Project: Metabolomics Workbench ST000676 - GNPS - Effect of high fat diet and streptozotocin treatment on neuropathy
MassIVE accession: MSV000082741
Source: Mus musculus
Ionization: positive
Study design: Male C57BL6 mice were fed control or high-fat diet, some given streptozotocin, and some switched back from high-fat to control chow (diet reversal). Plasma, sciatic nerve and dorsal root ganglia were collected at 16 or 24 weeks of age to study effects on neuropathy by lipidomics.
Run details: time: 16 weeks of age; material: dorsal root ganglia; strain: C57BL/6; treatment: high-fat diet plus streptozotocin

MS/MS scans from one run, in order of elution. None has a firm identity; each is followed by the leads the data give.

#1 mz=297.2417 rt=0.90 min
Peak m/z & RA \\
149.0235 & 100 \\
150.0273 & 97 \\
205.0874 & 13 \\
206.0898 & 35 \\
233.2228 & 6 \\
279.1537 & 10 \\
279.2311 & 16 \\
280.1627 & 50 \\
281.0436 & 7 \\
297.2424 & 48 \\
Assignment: Tentative composition C18H33O3+. This ion alone may not settle the call.

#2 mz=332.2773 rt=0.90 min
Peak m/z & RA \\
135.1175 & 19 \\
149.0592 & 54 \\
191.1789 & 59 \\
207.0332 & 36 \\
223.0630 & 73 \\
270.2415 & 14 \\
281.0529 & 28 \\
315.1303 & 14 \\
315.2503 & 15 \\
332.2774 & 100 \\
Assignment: Tentative composition C18H38NO4+. A better scan would help confirm this.

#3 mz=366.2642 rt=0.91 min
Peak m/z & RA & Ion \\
88.0783 & 3 &  \\
88.1130 & 100 & C5H14N+ \\
279.0961 & 4 &  \\
324.1982 & 2 &  \\
366.2635 & 46 & precursor \\
Assignment: Tentative composition C21H36NO4+. Confidence 0.85.

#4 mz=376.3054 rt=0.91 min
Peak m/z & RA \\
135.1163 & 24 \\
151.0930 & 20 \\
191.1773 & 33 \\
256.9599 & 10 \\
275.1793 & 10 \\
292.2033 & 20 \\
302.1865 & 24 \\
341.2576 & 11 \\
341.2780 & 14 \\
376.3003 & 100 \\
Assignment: Tentative composition C20H42NO5+. A better scan would help confirm this.

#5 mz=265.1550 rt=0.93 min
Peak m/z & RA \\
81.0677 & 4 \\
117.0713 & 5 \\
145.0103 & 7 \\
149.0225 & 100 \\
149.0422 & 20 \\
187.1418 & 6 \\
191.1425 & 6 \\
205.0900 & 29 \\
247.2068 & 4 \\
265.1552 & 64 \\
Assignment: Tentative composition C14H26KO2+. This ion alone may not settle the call.

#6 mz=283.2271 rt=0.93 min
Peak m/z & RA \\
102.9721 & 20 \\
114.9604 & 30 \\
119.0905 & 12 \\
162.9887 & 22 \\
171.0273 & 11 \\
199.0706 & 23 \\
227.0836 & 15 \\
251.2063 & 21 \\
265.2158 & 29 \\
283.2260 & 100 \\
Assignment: No confident match or formula.

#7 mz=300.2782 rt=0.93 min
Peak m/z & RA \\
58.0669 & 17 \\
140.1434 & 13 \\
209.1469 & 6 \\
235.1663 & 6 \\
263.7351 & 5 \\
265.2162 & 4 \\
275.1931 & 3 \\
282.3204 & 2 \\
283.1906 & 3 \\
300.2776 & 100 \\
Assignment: Unassigned.

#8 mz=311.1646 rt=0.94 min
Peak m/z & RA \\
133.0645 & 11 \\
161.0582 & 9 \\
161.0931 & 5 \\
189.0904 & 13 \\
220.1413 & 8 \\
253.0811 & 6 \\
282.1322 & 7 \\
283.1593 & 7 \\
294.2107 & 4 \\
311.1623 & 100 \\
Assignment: Tentative composition C20H23O3+. A better scan would help confirm this.

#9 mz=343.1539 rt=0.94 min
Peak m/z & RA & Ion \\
105.0345 & 24 & C7H5O+ \\
163.0749 & 100 & C10H11O2+ \\
173.0931 & 3 &  \\
201.1252 & 6 &  \\
302.1412 & 13 &  \\
308.2660 & 5 &  \\
326.1507 & 3 &  \\
326.1688 & 6 &  \\
343.1530 & 13 & precursor \\
Assignment: [M+H]+ of C20H22O5; a weak lead is Di(propylene glycol) dibenzoate, CC(COCC(C)OC(=O)c1ccccc1)OC(=O)c1ccccc1 or something close to it. A better scan would help confirm this. Confidence 0.66.
Candidates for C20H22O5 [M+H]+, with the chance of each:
  0.38 Di(propylene glycol) dibenzoate, CC(COCC(C)OC(=O)c1ccccc1)OC(=O)c1ccccc1
  0.05 2-(2-benzoyloxypropoxy)propyl benzoate, CC(COC(=O)c1ccccc1)OCC(C)OC(=O)c1ccccc1
  0.04 3-(3-benzoyloxypropoxy)propyl benzoate, O=C(OCCCOCCCOC(=O)c1ccccc1)c1ccccc1
  0.53 something else

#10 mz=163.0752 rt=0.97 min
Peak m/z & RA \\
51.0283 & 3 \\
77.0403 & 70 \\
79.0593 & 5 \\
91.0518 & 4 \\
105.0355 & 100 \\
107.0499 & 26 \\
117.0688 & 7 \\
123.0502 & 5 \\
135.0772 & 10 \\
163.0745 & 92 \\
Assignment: Tentative composition C10H11O2+. A better scan would help confirm this. Some main peaks are unassigned, so the spectrum may be mixed.

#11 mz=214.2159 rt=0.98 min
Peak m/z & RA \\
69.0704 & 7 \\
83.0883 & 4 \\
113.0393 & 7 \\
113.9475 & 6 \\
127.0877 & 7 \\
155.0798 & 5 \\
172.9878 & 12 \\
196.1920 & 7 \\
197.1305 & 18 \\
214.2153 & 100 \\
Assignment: Tentative composition C13H28NO+. The call may need more than this one scan.

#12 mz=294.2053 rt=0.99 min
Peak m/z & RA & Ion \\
161.0961 & 75 & C11H13O+ \\
165.0547 & 15 & C9H9O3+ \\
175.1128 & 7 &  \\
179.1035 & 5 &  \\
203.1079 & 31 &  \\
221.1181 & 100 & C13H17O3+ (C4H11N lost) \\
235.1680 & 10 & C15H23O2+ (C2H5NO lost) \\
277.1752 & 36 &  \\
277.2382 & 20 &  \\
294.2068 & 61 & precursor \\
Assignment: Tentative composition C17H28NO3+. This ion alone may not settle the call. Confidence 0.86.

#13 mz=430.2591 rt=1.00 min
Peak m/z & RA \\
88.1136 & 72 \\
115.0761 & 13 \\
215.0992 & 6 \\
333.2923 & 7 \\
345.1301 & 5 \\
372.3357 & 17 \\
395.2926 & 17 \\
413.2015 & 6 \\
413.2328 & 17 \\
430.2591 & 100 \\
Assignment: Precursor loses NH3 to 413.2328. Low-mass fragments fit 115.0761 C6H11O2+.

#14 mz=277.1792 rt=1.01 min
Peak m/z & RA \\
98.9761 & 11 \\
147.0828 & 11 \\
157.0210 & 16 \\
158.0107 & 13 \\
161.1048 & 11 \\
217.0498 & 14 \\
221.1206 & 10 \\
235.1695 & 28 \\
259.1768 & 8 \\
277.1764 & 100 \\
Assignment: Precursor loses C2H2O to 235.1695.

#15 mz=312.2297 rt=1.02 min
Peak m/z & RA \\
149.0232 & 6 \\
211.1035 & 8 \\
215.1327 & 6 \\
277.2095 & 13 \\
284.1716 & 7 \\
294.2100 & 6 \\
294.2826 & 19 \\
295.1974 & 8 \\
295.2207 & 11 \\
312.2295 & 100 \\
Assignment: Tentative composition C14H35NO4P+. The call may need more than this one scan.
